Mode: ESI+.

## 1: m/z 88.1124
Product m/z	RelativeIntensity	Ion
41.0391	393	C3H5+ (loss of C2H9N)
43.0547	505	C3H7+ (loss of C2H7N)
44.0496	100	C2H6N+ (loss of C3H8)
46.0656	1000	C2H8N+ (loss of C3H6)
55.9354	36
55.9579	66
58.0653	54	C3H8N+ (loss of C2H6)
59.9300	31
60.0810	50	C3H10N+ (loss of C2H4)
72.9362	40
88.1121	202	precursor
Call: Ion C5H14N+, likely [M+H]+ of C5H13N; structure open. Class: Organonitrogen compounds. (p = 0.89).
Candidates for C5H13N [M+H]+, with the chance of each: N-ethylpropan-1-amine, CCCNCC: 0.16; N,N-dimethylpropan-1-amine, CCCN(C)C: 0.08; N-ethylpropan-2-amine, CCNC(C)C: 0.04; methanidyl-methyl-propan-2-ylazanium, [CH2-][NH+](C)C(C)C: 0.03; other: 0.69

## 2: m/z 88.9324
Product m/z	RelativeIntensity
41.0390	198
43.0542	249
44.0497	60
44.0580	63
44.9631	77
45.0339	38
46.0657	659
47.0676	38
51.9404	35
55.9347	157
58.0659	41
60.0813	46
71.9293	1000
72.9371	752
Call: Probably not a sample metabolite as such: iron adduct ion, FeHO2+. (p = 0.97).

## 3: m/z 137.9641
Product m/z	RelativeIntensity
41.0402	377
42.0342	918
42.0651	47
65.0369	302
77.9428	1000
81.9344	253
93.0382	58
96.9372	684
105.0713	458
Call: Losses from the precursor: C2H4O2 to 77.9428.

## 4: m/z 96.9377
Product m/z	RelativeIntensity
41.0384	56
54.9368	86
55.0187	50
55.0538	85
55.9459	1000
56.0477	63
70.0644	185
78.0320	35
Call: Reads as inorganic or metal-containing ion. (p = 0.80).

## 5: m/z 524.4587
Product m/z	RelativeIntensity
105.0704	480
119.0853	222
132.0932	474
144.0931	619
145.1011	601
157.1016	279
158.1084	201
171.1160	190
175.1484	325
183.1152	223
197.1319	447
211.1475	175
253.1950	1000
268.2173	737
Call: Small ions: 157.1016 C12H13+, 145.1011 C11H13+, 119.0853 C9H11+, 105.0704 C8H9+.

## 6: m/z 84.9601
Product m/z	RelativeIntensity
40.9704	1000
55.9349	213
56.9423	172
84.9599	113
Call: Reads as inorganic or metal-containing ion. (p = 0.80).

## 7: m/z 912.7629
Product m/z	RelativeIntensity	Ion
46.0655	90
67.0544	36
243.2106	40	C18H27+
259.2037	36
261.2205	121	C18H29O+
337.2746	39
595.4693	35
597.4868	289	C39H65O4+
598.4914	43
599.5015	90	C39H67O4+
600.5025	33
859.7118	35
877.7250	1000	C57H97O6+ (loss of H2O + NH3)
878.7270	233
Call: Ion formula probably C57H102NO7+. Class: Glycerolipids. (p = 0.78).

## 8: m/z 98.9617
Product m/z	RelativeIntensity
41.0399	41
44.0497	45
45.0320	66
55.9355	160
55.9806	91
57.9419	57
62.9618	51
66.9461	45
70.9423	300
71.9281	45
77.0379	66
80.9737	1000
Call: Reads as inorganic or metal-containing ion. (p = 0.80).

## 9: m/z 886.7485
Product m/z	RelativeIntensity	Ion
241.1943	64	C18H25+
243.2097	59	C18H27+
259.2058	197	C18H27O+
261.2195	104
569.4530	85
571.4711	77	C37H63O4+
573.4871	172	C37H65O4+
575.5053	89
595.4717	170
597.4822	74
626.5192	73
833.6989	52	C55H93O5+ (loss of 2 H2O + NH3)
851.7095	1000	C55H95O6+ (loss of H2O + NH3)
852.7123	320
Call: Ion formula probably C55H100NO7+.

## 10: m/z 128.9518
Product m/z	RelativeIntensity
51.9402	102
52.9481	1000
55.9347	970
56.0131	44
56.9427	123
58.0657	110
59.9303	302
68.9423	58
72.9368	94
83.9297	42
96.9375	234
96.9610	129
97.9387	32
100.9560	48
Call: Reads as inorganic or metal-containing ion. (p = 0.80).

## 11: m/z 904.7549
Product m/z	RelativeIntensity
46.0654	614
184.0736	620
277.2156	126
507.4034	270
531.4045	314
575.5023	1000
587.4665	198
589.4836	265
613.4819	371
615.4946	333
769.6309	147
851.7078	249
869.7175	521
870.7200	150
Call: Losses from the precursor: H2O + NH3 to 869.7175. Small ions: 46.0654 C2H8N+.

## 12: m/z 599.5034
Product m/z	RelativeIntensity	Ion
57.0700	160	C4H9+
71.0865	84
81.0700	114	C6H9+
83.0851	69	C6H11+
85.1003	76	C6H13+
95.0844	61
97.1017	59	C7H13+
109.1005	111	C8H13+
121.1002	76	C9H13+
133.1002	155	C10H13+
203.1783	149
313.2731	771	C19H37O3+
367.2840	68	C22H39O4+
599.5028	1000	precursor
Call: Ion formula probably C39H67O4+. (p = 0.66).

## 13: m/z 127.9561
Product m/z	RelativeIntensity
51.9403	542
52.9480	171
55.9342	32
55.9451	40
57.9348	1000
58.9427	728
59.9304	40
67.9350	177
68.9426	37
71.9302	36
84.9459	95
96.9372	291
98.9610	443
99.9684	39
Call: Reads as inorganic or metal-containing ion. (p = 0.80).

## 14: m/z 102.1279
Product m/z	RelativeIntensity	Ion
41.0396	119
44.0506	82
46.0287	50
46.0660	412	C2H8N+ (loss of C4H8)
56.9418	38
57.9347	48
58.0657	1000	C3H8N+ (loss of C3H8)
72.0810	261	C4H10N+ (loss of C2H6)
73.9377	170
74.0596	30
74.0965	540	C4H12N+ (loss of C2H4)
102.1273	416	precursor
Call: [M+H]+ of C6H15N; best candidate, uncertain: Triethylamine, CCN(CC)CC. This spectrum alone may not be enough to confirm it. (p = 0.51).
Candidates for C6H15N [M+H]+, with the chance of each: Triethylamine, CCN(CC)CC: 0.51; other: 0.49

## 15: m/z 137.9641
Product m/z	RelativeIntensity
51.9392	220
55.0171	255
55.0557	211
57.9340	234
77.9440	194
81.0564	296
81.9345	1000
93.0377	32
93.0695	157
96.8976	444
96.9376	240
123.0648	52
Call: Reads as inorganic or metal-containing ion. (p = 0.65).

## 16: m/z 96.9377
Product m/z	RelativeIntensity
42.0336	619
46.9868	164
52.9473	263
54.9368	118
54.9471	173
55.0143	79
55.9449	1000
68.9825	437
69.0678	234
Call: Reads as inorganic or metal-containing ion. (p = 0.80).

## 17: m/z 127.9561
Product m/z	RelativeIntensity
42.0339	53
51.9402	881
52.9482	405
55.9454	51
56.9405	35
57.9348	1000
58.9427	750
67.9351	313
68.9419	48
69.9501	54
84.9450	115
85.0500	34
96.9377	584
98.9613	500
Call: Reads as inorganic or metal-containing ion. (p = 0.80).

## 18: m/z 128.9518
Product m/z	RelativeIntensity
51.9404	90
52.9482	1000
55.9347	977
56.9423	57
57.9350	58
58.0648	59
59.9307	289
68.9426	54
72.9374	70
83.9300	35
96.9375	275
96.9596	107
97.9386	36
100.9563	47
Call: Reads as inorganic or metal-containing ion. (p = 0.80).

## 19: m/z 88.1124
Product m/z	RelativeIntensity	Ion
41.0390	349	C3H5+ (loss of C2H9N)
43.0176	40
43.0548	632	C3H7+ (loss of C2H7N)
44.0504	150	C2H6N+ (loss of C3H8)
46.0655	1000	C2H8N+ (loss of C3H6)
55.9346	65
55.9567	36
58.0662	34
59.9305	69
60.0811	53	C3H10N+ (loss of C2H4)
88.1128	60	precursor
Call: Ion C5H14N+, likely [M+H]+ of C5H13N; structure open. Class: Organonitrogen compounds. (p = 0.89).
Candidates for C5H13N [M+H]+, with the chance of each: N-ethylpropan-1-amine, CCCNCC: 0.16; N,N-dimethylpropan-1-amine, CCCN(C)C: 0.08; N-ethylpropan-2-amine, CCNC(C)C: 0.04; methanidyl-methyl-propan-2-ylazanium, [CH2-][NH+](C)C(C)C: 0.03; other: 0.69

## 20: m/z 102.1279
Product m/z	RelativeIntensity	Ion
41.0388	65	C3H5+ (loss of C3H11N)
44.0502	161	C2H6N+ (loss of C4H10)
46.0297	42
46.0658	320	C2H8N+ (loss of C4H8)
57.9344	39
58.0654	1000	C3H8N+ (loss of C3H8)
72.0812	111	C4H10N+ (loss of C2H6)
72.9365	47
73.9380	73
74.0965	344	C4H12N+ (loss of C2H4)
83.9296	40
84.9368	40
102.1281	400	precursor
Call: Likely Triethylamine, CCN(CC)CC (C6H15N, [M+H]+). Class: Organonitrogen compounds. (p = 0.80).
Candidates for C6H15N [M+H]+, with the chance of each: Triethylamine, CCN(CC)CC: 0.80; other: 0.20

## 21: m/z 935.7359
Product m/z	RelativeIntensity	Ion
46.0659	41
81.0692	27	C6H9+
82.0719	23
100.1127	26
187.1459	25
283.2038	41	C18H28NaO+
574.4911	74
597.4869	57
598.4898	28
599.5015	27
600.5067	50
900.7097	96
901.7228	123
935.7280	1000	precursor
Call: Ion formula probably C57H100NaO8+. Class: Glycerolipids. Another ion of the same compound would help confirm this. (p = 0.88).

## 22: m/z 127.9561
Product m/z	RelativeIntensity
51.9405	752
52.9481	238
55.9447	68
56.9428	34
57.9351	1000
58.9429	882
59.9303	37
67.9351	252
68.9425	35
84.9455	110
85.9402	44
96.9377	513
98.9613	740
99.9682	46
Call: Reads as inorganic or metal-containing ion. (p = 0.80).

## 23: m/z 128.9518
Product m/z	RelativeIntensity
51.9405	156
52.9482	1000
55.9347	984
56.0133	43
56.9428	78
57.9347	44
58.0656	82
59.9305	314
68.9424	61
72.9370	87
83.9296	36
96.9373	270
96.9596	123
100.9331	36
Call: Reads as inorganic or metal-containing ion. (p = 0.80).

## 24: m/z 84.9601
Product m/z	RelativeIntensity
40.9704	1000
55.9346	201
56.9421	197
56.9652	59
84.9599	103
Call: Reads as inorganic or metal-containing ion. (p = 0.80).

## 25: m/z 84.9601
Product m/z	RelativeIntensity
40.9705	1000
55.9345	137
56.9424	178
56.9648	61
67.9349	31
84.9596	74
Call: Reads as inorganic or metal-containing ion. (p = 0.80).

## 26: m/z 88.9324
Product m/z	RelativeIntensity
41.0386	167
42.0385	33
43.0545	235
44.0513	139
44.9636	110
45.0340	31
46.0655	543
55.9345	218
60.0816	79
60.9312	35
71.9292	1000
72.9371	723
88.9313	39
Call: Probably not a sample metabolite as such: iron adduct ion, FeHO2+. (p = 0.97).

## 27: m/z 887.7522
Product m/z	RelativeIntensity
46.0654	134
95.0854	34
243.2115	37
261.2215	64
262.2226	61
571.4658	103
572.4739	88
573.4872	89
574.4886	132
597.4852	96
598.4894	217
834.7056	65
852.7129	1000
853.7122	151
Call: Losses from the precursor: H2O + NH3 to 852.7129. Small ions: 46.0654 C2H8N+.

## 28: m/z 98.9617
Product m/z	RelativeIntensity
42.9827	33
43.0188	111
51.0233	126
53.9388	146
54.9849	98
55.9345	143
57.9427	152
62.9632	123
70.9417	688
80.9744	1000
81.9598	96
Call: Reads as inorganic or metal-containing ion. (p = 0.80).

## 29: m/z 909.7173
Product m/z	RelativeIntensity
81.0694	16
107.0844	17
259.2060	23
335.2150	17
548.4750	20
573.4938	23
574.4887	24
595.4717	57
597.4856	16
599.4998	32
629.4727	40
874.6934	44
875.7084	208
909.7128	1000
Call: Ion formula probably C55H98NaO8+.

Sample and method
Species: Homo sapiens
Acquired on: 6545 Q-TOF LC/MS
Dose: 20 uL injection
Data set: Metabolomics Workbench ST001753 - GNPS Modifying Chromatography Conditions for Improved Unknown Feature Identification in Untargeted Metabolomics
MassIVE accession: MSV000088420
